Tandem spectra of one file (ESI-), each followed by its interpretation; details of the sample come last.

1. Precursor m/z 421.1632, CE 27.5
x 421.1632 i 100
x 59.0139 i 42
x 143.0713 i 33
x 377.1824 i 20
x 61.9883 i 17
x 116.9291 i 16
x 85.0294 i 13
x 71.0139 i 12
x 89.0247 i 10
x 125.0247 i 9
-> Fragments with one fitting formula: 143.0713 C7H11O3-, 125.0247 C6H5O3-, 89.0247 C3H5O3-, 85.0294 C4H5O2-, 71.0139 C3H3O2-, 59.0139 C2H3O2-.

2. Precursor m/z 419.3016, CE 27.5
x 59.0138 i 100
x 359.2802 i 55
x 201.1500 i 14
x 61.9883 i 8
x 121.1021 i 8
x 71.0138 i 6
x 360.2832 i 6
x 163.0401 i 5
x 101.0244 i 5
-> Mass differences fit C2H4O2 to 359.2802. Tentative formulas, best first: C22H43O7-, score 0.88. Assuming C22H43O7-: assigned ions: 359.2802 C20H39O5-, 201.1500 C11H21O3-, 163.0401 C9H7O3-, 121.1021 C9H13-, 101.0244 C4H5O3-, 71.0138 C3H3O2-, 59.0138 C2H3O2-.

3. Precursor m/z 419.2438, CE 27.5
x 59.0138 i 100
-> C24H35O6-; most likely C24H36O6 as [M-H]-. No structure assigned. Estimated probability 0.87.
Peaks:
- m/z 59.0138 C2H3O2-

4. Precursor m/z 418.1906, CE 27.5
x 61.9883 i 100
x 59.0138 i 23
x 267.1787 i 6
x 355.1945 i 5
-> Best ion formula, uncertain: C22H29ClN3O3-. Estimated probability 0.50.
Peaks:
- m/z 59.0138 C2H3O2-

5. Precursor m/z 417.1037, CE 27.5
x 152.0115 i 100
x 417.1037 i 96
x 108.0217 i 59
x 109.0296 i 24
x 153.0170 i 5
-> [M-H]- of C17H22O12; a weak lead is O=C(O)c1cc(OC2OCC(O)C(O)C2OC2OCC(O)(CO)C2O)ccc1O or something close to it. Likely class: Organooxygen compounds. Estimated probability 0.52.
Ranked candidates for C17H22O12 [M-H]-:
- 0.30 O=C(O)c1cc(OC2OCC(O)C(O)C2OC2OCC(O)(CO)C2O)ccc1O
- 0.70 none of these
Peaks:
- m/z 108.0217 C6H4O2-•
- m/z 109.0296 C6H5O2-
- m/z 152.0115 C7H4O4-•
- m/z 417.1037 C17H21O12- precursor

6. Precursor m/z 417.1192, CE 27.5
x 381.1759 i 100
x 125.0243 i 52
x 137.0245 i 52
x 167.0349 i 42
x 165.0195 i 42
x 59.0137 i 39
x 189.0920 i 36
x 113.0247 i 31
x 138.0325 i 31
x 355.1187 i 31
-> Fragments with one fitting formula: 125.0243 C6H5O3-, 113.0247 C5H5O3-, 59.0137 C2H3O2-.

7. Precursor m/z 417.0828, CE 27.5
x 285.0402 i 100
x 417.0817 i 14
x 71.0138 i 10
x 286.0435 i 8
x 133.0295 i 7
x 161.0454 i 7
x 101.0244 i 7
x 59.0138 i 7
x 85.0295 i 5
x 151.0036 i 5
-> [M-H]- of C20H18O10; a weak lead is O=c1cc(-c2ccc(O)c(OC3OCC(O)C(O)C3O)c2)oc2cc(O)cc(O)c12 or something close to it. Likely class: Flavonoids. Estimated probability 0.51.
Peaks:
- m/z 59.0138 C2H3O2-
- m/z 71.0138 C3H3O2-
- m/z 85.0295 C4H5O2-
- m/z 101.0244 C4H5O3-
- m/z 133.0295 C8H5O2-
- m/z 161.0454 C6H9O5-
- m/z 285.0402 C15H9O6-
- m/z 417.0817 C20H17O10- precursor

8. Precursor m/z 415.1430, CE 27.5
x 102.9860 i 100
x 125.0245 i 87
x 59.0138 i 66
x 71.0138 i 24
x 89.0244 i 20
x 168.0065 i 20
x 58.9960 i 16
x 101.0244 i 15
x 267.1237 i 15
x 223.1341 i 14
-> Tentative formulas, best first: C19H27O8S-, score 0.88. Top candidate: [M-H]- of C19H28O8S. Assuming C19H27O8S-: fragments: 267.1237 C14H19O5-, 223.1341 C13H19O3-, 125.0245 C6H5O3-, 102.9860 C3H3O2S-, 101.0244 C4H5O3-, 89.0244 C3H5O3-, 71.0138 C3H3O2-, 59.0138 C2H3O2-, 58.9960 C2H3S-.

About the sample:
Source given for the study: Biancaea decapetala
Mass spectrometer: Q Exactive
Dataset: Reference metabolome of Biancaea decapetala, several tissues, redundant spectra removed
